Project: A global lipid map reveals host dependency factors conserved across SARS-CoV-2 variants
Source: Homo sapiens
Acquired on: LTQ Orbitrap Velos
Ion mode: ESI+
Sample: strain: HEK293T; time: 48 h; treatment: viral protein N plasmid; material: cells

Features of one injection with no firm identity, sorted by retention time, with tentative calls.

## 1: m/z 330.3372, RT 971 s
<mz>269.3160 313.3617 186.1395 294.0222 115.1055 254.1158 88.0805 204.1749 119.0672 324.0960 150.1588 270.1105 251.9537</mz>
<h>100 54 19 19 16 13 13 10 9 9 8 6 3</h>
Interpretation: Tentative composition C20H44NO2+. Much of the strong signal is not assigned to this ion.

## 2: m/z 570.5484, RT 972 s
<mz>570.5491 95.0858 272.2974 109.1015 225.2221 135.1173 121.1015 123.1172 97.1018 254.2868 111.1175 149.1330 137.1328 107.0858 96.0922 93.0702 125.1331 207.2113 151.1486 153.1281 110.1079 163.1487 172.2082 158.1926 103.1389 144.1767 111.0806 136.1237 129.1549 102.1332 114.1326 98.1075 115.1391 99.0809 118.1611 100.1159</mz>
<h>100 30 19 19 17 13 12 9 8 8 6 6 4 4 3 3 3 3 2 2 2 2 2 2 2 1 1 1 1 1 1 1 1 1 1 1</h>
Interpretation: Fragments with one fitting formula: 163.1487 C12H19+, 153.1281 C10H17O+, 151.1486 C11H19+, 149.1330 C11H17+, 137.1328 C10H17+, 135.1173 C10H15+, 125.1331 C9H17+, 123.1172 C9H15+, 121.1015 C9H13+, 111.1175 C8H15+, 109.1015 C8H13+, 107.0858 C8H11+, 97.1018 C7H13+, 95.0858 C7H11+, 93.0702 C7H9+.

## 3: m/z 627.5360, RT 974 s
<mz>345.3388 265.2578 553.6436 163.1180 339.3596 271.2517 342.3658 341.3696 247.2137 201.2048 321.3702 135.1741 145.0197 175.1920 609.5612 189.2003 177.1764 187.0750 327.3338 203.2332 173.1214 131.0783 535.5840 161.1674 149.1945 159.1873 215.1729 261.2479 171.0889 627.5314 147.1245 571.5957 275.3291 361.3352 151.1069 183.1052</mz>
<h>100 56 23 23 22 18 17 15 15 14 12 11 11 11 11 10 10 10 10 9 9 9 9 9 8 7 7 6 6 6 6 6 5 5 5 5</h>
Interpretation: Tentative composition C41H71O4+. Much of the strong signal is not assigned to this ion.

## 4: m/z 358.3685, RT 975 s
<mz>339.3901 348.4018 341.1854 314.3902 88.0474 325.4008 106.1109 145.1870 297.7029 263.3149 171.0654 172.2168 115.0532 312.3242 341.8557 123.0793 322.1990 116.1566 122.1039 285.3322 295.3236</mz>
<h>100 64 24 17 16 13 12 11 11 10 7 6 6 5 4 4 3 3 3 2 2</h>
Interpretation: Tentative composition C22H48NO2+.

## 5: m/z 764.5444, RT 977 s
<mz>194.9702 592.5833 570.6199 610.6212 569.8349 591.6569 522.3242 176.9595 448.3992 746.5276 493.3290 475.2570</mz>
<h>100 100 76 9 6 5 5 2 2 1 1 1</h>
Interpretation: Tentative composition C40H79NO10P+. This scan alone may not settle the call.

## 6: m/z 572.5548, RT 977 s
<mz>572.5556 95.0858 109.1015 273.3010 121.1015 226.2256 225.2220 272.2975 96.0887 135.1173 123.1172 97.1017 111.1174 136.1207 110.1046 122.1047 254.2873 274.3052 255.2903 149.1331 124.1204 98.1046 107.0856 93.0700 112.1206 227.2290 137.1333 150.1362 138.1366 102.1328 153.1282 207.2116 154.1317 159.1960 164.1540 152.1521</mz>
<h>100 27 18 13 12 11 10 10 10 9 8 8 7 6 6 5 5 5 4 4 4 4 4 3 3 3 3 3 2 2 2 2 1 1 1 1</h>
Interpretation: Fragments with one fitting formula: 153.1282 C10H17O+, 149.1331 C11H17+, 137.1333 C10H17+, 135.1173 C10H15+, 123.1172 C9H15+, 121.1015 C9H13+, 111.1174 C8H15+, 109.1015 C8H13+, 107.0856 C8H11+, 97.1017 C7H13+, 95.0858 C7H11+, 93.0700 C7H9+.

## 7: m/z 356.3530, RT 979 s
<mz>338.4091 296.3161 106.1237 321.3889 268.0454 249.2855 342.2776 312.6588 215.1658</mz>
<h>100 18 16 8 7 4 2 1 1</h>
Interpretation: Ion formula C22H46NO2+; adduct and structure open. Much of the strong signal is not assigned to this ion.

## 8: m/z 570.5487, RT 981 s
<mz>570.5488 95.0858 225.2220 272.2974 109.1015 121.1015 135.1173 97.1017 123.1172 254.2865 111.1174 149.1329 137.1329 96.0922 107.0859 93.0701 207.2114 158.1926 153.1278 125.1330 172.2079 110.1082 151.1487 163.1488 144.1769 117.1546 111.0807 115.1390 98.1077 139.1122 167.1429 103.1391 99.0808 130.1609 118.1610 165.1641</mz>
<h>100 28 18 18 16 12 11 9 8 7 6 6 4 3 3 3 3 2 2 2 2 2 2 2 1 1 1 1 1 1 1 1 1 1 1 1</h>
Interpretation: Fragments with one fitting formula: 163.1488 C12H19+, 153.1278 C10H17O+, 151.1487 C11H19+, 149.1329 C11H17+, 137.1329 C10H17+, 135.1173 C10H15+, 125.1330 C9H17+, 123.1172 C9H15+, 121.1015 C9H13+, 111.1174 C8H15+, 109.1015 C8H13+, 107.0859 C8H11+, 97.1017 C7H13+, 95.0858 C7H11+, 93.0701 C7H9+.

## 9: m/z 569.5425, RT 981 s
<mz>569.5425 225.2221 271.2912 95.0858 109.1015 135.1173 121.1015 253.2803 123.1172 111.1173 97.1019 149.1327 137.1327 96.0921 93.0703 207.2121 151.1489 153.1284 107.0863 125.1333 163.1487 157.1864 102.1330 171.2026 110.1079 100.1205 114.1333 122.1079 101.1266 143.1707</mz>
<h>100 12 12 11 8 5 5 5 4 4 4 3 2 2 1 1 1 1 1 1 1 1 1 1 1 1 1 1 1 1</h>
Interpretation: Fragments with one fitting formula: 163.1487 C12H19+, 153.1284 C10H17O+, 151.1489 C11H19+, 149.1327 C11H17+, 137.1327 C10H17+, 135.1173 C10H15+, 125.1333 C9H17+, 123.1172 C9H15+, 121.1015 C9H13+, 111.1173 C8H15+, 109.1015 C8H13+, 107.0863 C8H11+, 97.1019 C7H13+, 95.0858 C7H11+, 93.0703 C7H9+.

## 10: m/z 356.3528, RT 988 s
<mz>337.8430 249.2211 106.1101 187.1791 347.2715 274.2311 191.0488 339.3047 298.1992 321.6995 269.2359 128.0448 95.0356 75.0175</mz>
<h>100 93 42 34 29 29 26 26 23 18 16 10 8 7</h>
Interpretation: Tentative composition C22H46NO2+. Much of the strong signal is not assigned to this ion.

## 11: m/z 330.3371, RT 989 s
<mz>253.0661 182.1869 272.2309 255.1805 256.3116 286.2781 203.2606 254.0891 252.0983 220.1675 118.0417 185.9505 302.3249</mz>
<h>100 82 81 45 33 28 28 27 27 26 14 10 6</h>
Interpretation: Tentative composition C20H44NO2+. This scan alone may not settle the call. Much of the strong signal is not assigned to this ion.

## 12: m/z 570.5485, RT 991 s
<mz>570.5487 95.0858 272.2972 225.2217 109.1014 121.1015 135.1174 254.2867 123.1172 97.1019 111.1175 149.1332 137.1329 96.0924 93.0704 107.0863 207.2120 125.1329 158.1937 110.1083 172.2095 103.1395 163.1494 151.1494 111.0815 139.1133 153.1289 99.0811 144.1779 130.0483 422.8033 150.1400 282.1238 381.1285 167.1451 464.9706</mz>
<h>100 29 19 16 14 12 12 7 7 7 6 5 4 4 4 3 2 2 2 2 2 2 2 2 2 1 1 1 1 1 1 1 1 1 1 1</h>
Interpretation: Tentative composition C35H72NO4+. This scan alone may not settle the call. (p = 0.70).
Peaks:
- 93.0704 = C7H9+
- 95.0858 = C7H11+
- 97.1019 = C7H13+
- 99.0811 = C6H11O+
- 107.0863 = C8H11+
- 109.1014 = C8H13+
- 111.0815 = C7H11O+
- 111.1175 = C8H15+
- 121.1015 = C9H13+
- 123.1172 = C9H15+
- 125.1329 = C9H17+
- 135.1174 = C10H15+
- 137.1329 = C10H17+
- 149.1332 = C11H17+
- 151.1494 = C11H19+
- 163.1494 = C12H19+
- 207.2120 = C15H27+
- 225.2217 = C15H29O+
- 570.5487 = precursor

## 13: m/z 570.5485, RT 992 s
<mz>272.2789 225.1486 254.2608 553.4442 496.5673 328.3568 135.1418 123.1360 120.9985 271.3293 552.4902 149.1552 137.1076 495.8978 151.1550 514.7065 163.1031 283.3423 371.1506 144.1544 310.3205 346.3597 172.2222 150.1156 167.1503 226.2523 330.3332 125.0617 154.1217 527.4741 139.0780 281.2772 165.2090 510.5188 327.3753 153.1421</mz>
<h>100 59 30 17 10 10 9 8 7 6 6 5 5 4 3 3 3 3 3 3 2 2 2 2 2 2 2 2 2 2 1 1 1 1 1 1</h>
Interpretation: Tentative composition C35H72NO4+. This scan alone may not settle the call. Much of the strong signal is not assigned to this ion.

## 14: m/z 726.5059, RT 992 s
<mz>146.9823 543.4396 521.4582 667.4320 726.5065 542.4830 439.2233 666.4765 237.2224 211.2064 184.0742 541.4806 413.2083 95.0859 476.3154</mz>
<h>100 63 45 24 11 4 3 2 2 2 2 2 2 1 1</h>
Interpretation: Ion C38H74NNaO8P+, likely [M+Na]+ of C38H74NO8P; structure open. Likely class: Glycerophospholipids. (p = 0.87).
Peaks:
- 146.9823 = C2H5NaO4P+
- 521.4582 = C33H61O4+
- 543.4396 = C33H60NaO4+
- 667.4320 = C35H65NaO8P+ (C3H9N lost)
- 726.5065 = precursor

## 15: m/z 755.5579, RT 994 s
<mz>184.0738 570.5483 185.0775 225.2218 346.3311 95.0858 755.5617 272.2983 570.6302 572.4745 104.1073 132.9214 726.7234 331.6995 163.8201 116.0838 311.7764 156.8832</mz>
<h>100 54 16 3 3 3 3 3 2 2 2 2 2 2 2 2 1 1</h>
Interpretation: Candidate ion formulas, none certain: C45H75N2O7+ 0.15.

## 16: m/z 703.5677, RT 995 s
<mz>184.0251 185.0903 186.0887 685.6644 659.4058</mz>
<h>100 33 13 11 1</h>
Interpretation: Tentative composition C47H75O4+. This scan alone may not settle the call. Much of the strong signal is not assigned to this ion.
